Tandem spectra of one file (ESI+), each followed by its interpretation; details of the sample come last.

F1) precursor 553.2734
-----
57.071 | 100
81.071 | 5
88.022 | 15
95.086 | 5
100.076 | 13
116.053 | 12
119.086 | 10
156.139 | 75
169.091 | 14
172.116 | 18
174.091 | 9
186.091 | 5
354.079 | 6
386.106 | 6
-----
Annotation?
Fragments with one fitting formula: 119.086 C9H11+, 100.076 C5H10NO+, 57.071 C4H9+. Formula: undetermined. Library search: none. Observed at 1677 s.

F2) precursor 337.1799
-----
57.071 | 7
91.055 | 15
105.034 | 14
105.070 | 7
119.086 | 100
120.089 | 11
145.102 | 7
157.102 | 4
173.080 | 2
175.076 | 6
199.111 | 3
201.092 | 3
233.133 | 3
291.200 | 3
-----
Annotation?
C22H25O3+; most likely C22H24O3 as [M+H]+. No structure assigned. Observed at 1675 s.

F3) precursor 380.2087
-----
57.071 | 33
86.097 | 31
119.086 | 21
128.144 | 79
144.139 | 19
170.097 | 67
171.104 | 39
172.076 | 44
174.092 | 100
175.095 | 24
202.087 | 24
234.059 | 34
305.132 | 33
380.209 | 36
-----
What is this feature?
Fragments with one fitting formula: 128.144 C8H18N+, 86.097 C5H12N+, 57.071 C4H9+. Formula candidates: C20H30NO6+ (score 0.17, explains 68%). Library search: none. Observed at 1673 s.

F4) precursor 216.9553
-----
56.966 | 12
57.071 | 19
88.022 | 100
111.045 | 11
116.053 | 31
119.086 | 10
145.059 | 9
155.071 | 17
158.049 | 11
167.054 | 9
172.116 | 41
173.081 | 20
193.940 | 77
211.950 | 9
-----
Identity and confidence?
Formula: undetermined. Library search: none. Observed at 1679 s.

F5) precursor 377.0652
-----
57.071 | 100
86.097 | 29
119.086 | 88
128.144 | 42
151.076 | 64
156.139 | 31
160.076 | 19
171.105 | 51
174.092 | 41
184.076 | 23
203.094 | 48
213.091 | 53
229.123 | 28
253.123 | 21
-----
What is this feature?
Fragments with one fitting formula: 128.144 C8H18N+, 119.086 C9H11+, 57.071 C4H9+. Formula: undetermined. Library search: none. Observed at 1678 s.

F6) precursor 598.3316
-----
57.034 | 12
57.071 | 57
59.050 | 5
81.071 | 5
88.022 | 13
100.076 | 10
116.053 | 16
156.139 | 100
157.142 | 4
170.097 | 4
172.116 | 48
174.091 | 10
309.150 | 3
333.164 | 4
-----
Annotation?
Fragments with one fitting formula: 100.076 C5H10NO+, 57.071 C4H9+, 57.034 C3H5O+. Formula candidates: C33H48N3O5S+ (score 0.13, explains 89%). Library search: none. Observed at 1674 s.

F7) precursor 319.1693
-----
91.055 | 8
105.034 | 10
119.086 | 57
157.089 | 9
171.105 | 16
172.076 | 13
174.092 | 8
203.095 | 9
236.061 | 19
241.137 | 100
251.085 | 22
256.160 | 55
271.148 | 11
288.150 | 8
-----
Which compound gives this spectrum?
Ion formula probably C22H23O2+. A better scan would help confirm this. Much of the strong signal is not assigned to this ion. Observed at 1675 s.

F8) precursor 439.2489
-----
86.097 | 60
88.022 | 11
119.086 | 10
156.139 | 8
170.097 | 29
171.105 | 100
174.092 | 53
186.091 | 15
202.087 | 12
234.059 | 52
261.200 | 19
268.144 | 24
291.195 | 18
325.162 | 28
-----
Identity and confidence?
Fragments with one fitting formula: 119.086 C9H11+, 86.097 C5H12N+. Formula: undetermined. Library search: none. Observed at 1678 s.

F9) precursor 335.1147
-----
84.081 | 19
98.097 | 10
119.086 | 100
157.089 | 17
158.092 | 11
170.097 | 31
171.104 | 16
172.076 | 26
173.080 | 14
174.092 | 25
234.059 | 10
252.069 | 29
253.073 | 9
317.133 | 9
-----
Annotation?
Fragments with one fitting formula: 119.086 C9H11+, 98.097 C6H12N+, 84.081 C5H10N+. Formula candidates: C18H15N4O3+ (score 0.25, explains 71%). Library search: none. Observed at 1674 s.

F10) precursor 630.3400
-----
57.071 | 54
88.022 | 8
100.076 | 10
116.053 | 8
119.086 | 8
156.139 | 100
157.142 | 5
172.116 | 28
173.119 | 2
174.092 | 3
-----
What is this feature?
Fragments with one fitting formula: 119.086 C9H11+, 100.076 C5H10NO+, 57.071 C4H9+. Formula: undetermined. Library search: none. Observed at 1678 s.

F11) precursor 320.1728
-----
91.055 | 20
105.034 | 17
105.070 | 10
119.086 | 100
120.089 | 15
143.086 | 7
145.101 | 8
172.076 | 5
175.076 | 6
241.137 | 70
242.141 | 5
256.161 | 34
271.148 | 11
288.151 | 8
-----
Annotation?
Fragments with one fitting formula: 119.086 C9H11+, 105.070 C8H9+, 91.055 C7H7+. Formula: undetermined. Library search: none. Observed at 1677 s.

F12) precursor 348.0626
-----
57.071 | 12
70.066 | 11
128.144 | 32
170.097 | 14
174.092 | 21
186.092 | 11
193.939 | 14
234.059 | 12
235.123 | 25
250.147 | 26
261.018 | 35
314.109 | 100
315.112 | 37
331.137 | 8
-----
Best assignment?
Fragments with one fitting formula: 128.144 C8H18N+, 70.066 C4H8N+, 57.071 C4H9+. Formula: undetermined. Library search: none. Observed at 1678 s.

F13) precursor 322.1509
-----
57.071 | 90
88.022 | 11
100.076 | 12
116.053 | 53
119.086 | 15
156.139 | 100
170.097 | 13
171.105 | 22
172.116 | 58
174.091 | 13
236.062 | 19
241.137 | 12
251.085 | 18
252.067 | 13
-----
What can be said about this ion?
Fragments with one fitting formula: 119.086 C9H11+, 100.076 C5H10NO+, 57.071 C4H9+. Formula: undetermined. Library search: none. Observed at 1678 s.

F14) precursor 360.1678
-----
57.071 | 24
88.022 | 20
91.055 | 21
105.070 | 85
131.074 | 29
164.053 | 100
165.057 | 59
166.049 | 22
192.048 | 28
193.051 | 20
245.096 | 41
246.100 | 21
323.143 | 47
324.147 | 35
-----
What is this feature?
Neutral losses: 2 H2O to 324.147. Fragments with one fitting formula: 105.070 C8H9+, 91.055 C7H7+, 57.071 C4H9+. Formula: undetermined. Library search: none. Observed at 1674 s.

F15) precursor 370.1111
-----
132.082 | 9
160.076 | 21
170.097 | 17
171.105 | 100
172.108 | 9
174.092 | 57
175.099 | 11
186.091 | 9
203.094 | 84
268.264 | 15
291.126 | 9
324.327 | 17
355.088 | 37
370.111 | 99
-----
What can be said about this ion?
Tentatively (4-acetylphenyl) 5-(dimethylamino)naphthalene-1-sulfonate, CC(=O)c1ccc(OS(=O)(=O)c2cccc3c(N(C)C)cccc23)cc1 or a related isomer (C20H19NO4S, [M+H]+). Class: Naphthalenes. Observed at 1674 s.
Chance of each structure for C20H19NO4S [M+H]+: (4-acetylphenyl) 5-(dimethylamino)naphthalene-1-sulfonate, CC(=O)c1ccc(OS(=O)(=O)c2cccc3c(N(C)C)cccc23)cc1: 0.39; CC(=O)c1cccc(OS(=O)(=O)c2cccc3c(N(C)C)cccc23)c1 (in silico): 0.03; not listed: 0.58

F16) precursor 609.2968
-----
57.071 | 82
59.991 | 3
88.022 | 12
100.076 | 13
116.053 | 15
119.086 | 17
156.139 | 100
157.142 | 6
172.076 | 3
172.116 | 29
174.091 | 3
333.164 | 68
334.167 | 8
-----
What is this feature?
Fragments with one fitting formula: 119.086 C9H11+, 100.076 C5H10NO+, 57.071 C4H9+. Formula: undetermined. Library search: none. Observed at 1675 s.

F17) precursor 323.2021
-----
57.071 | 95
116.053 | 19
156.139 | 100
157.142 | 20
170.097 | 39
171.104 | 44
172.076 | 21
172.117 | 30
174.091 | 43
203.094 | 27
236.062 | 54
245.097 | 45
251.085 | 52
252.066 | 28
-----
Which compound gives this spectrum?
Fragments with one fitting formula: 57.071 C4H9+. Formula: undetermined. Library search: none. Observed at 1676 s.

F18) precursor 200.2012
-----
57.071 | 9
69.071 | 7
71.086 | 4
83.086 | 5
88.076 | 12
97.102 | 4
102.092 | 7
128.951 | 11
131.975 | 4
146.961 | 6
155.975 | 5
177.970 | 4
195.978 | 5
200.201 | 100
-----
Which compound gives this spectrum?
Tentatively Dodecanamide, CCCCCCCCCCCC(N)=O or a related isomer (C12H25NO, [M+H]+). Observed at 1673 s.
Chance of each structure for C12H25NO [M+H]+: Dodecanamide, CCCCCCCCCCCC(N)=O: 0.58; not listed: 0.42

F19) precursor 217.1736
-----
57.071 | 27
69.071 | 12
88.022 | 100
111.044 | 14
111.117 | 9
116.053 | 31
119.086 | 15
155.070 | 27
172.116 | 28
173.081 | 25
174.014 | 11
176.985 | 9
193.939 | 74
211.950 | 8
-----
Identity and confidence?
Neutral losses: C2H7N to 172.116. Ion formula probably C11H25N2S+. Class: Thioureas. Observed at 1675 s.
Chance of each structure for C11H24N2S [M+H]+: 1,1-dibutyl-3,3-dimethylthiourea, CCCCN(CCCC)C(=S)N(C)C: 0.18; not listed: 0.82

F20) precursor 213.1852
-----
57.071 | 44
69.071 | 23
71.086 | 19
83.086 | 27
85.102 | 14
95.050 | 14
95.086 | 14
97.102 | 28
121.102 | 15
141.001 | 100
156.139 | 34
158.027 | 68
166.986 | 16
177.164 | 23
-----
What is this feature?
Neutral losses: 2 H2O to 177.164. C13H25O2+; most likely C13H24O2 as [M+H]+. No structure assigned. Observed at 1674 s.

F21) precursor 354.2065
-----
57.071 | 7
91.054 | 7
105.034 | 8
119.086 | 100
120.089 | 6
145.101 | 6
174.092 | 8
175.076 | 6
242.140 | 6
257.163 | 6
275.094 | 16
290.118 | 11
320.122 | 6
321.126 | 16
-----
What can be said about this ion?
Ion formula probably C22H28NO3+. Observed at 1675 s.

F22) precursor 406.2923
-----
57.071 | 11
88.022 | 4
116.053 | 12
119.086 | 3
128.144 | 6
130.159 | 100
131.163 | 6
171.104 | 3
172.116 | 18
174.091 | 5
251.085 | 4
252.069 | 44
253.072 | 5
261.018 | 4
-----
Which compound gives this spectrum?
Fragments with one fitting formula: 130.159 C8H20N+, 128.144 C8H18N+, 57.071 C4H9+. Formula: undetermined. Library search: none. Observed at 1676 s.

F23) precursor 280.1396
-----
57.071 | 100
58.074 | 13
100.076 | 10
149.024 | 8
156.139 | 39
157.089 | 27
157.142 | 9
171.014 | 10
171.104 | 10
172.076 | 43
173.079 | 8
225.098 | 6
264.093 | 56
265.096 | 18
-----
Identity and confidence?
Neutral losses: C6H12O6 to 100.076. Fragments with one fitting formula: 100.076 C5H10NO+, 57.071 C4H9+. Formula: undetermined. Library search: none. Observed at 1675 s.

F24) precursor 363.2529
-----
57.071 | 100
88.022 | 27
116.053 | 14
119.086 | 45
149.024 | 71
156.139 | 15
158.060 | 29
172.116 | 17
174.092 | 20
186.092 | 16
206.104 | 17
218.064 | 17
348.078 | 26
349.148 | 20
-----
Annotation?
Ion formula probably C22H35O4+. Observed at 1677 s.

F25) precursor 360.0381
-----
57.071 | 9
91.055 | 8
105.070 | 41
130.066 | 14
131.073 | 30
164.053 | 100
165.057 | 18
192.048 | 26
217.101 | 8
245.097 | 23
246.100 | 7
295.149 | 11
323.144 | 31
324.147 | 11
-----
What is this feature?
Ion formula probably C17H15N2OS3+. Class: Benzothiazoles. What was isolated is the M+1 isotope of that ion. Observed at 1674 s.

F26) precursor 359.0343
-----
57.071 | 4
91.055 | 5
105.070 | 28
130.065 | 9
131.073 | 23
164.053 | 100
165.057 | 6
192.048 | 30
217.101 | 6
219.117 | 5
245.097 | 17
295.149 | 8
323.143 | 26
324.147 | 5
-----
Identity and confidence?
C17H15N2OS3+; most likely C17H14N2OS3 as [M+H]+. No structure assigned. Class: Benzothiazoles. Observed at 1677 s.
Chance of each structure for C17H14N2OS3 [M+H]+: CC(Cn1c(=O)sc2ccccc21)Sc1nc2ccccc2s1 (in silico): 0.14; O=c1sc2ccccc2n1CCCSc1nc2ccccc2s1 (in silico): 0.06; not listed: 0.80

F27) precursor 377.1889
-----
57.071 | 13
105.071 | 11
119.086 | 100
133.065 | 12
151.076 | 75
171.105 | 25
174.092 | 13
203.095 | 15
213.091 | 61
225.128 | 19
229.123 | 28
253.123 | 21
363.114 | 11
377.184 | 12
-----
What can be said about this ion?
Fragments with one fitting formula: 119.086 C9H11+, 105.071 C8H9+, 57.071 C4H9+. Formula candidates: C20H29N2O3S+ (score 0.13, explains 93%). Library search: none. Observed at 1673 s.

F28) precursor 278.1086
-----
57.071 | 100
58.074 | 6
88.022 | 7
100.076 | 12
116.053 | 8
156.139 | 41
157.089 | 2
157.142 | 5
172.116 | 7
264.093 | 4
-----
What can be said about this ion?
Fragments with one fitting formula: 57.071 C4H9+. Formula: undetermined. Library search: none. Observed at 1677 s.

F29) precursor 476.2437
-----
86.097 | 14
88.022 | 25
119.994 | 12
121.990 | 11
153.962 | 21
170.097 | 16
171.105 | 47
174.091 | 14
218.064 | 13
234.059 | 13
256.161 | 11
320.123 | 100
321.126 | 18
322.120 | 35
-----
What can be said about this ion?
Fragments with one fitting formula: 86.097 C5H12N+. Formula: undetermined. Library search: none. Observed at 1678 s.

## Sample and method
Source given for the study: environmental samples
Material: fracking fluid
Method: amino acid targeted analysis
Study: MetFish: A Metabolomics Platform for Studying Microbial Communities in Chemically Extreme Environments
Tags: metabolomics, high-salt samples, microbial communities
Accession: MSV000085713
